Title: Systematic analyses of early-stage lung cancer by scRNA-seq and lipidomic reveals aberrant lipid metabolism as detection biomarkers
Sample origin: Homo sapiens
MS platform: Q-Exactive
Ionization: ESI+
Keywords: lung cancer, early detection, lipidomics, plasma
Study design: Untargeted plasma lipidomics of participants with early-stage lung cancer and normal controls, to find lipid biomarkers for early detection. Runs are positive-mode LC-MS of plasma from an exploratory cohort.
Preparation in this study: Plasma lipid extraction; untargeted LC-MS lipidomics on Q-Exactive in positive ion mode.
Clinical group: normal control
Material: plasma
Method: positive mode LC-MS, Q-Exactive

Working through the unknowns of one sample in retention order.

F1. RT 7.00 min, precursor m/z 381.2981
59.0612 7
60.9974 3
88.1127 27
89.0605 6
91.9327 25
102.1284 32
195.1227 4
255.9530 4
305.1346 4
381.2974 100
Ion formula probably C21H42NaO4+. Another ion of the same compound would help confirm this.

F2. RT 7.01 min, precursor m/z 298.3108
56.0504 1 C3H6N+
57.0705 3 C4H9+
59.0611 2
71.0860 2 C5H11+
74.0608 17 C3H8NO+
85.1015 1 C6H13+
86.9023 1
87.0449 2
91.9329 9
94.0787 1
143.9878 1
174.8443 1
256.3005 2 C17H38N+ loss of C2H2O
298.3109 100 C19H40NO+ precursor
Ion formula probably C19H40NO+.
Candidates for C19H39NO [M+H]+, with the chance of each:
N-hexadecylpropanamide, CCCCCCCCCCCCCCCCNC(=O)CC (12%)
not listed (88%)

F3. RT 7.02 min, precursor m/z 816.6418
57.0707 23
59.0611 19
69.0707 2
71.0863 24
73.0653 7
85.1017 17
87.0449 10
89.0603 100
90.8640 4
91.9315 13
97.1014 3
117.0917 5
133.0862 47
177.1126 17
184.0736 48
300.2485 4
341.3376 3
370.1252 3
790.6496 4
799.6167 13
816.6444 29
Mass differences fit NH3 to 799.6167. By mass alone: 89.0603 C4H9O2+, 87.0449 C4H7O2+, 85.1017 C6H13+, 71.0863 C5H11+, 59.0611 C2H7N2+, 57.0707 C4H9+. No confident formula. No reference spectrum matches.

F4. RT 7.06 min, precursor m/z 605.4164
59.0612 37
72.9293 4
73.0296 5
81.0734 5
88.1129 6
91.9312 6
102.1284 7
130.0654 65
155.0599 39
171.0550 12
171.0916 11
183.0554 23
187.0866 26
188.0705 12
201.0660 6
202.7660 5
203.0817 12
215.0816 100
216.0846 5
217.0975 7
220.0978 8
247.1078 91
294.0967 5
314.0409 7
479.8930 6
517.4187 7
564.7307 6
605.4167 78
By mass alone: 130.0654 C9H8N+, 102.1284 C6H16N+, 88.1129 C5H14N+, 59.0612 C2H7N2+. Formula candidates: C34H57N2O7+, score 0.19. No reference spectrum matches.

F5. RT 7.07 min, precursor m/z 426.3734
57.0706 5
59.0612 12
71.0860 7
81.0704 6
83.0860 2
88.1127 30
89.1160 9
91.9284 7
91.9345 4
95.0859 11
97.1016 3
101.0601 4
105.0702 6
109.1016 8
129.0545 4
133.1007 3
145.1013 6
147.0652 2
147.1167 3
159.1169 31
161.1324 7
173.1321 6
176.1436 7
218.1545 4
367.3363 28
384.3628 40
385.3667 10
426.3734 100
Mass differences fit C2H2O to 384.3628. Formula candidates: C29H48NO+, score 0.70. If right, neutral C29H47NO, [M+H]+. Under C29H48NO+: main product ions: 384.3628 C27H46N+, 367.3363 C27H43+, 218.1545 C14H20NO+, 176.1436 C12H18N+, 173.1321 C13H17+, 161.1324 C12H17+, 159.1169 C12H15+, 147.1167 C11H15+, 145.1013 C11H13+, 133.1007 C10H13+, 109.1016 C8H13+, 105.0702 C8H9+, 97.1016 C7H13+, 95.0859 C7H11+, 88.1127 C5H14N+, 83.0860 C6H11+, 81.0704 C6H9+, 71.0860 C5H11+, 57.0706 C4H9+. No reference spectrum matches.

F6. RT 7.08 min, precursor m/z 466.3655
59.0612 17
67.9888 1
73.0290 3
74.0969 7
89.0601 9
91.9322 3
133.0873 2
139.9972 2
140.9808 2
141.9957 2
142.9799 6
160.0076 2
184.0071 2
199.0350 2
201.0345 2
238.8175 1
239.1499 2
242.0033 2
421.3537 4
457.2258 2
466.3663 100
By mass alone: 133.0873 C6H13O3+, 89.0601 C4H9O2+, 74.0969 C4H12N+, 73.0290 C3H5O2+, 59.0612 C2H7N2+. No confident formula. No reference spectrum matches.

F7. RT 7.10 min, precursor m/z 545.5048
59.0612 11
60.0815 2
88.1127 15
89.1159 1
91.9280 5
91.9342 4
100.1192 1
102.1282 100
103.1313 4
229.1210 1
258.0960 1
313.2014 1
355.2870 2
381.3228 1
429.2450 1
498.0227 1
Formula candidates: C35H65N2O2+, score 0.55. If right, neutral C35H64N2O2, [M+H]+. Under C35H65N2O2+: peaks explained: 102.1282 C6H16N+, 88.1127 C5H14N+, 59.0612 C2H7N2+. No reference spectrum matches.

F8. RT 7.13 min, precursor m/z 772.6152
57.0706 25 C4H9+
59.0611 25
69.0702 4 C5H9+
71.0863 34 C5H11+
73.0654 10 C4H9O+
85.1017 23 C6H13+
87.0445 7 C4H7O2+
89.0604 100 C4H9O2+
91.9279 9
91.9337 11
97.1018 9 C7H13+
133.0861 47 C6H13O3+
177.1121 8 C8H17O4+
184.0735 30
224.1741 5
258.0799 6
294.0273 5
385.3666 9 C24H49O3+
398.3903 5
455.9429 6
704.8905 7
755.5844 10
772.6115 37 C40H86NO12+ precursor
[M+NH4]+ of C40H82O12; a weak lead is CCCCCCCCCCCCCCCCCCOCCOCCOCCOCCOCCOCCOCCOCCOCCOCCOCCO or something close to it.
Candidates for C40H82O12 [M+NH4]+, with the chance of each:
CCCCCCCCCCCCCCCCCCOCCOCCOCCOCCOCCOCCOCCOCCOCCOCCOCCO (51%)
not listed (49%)
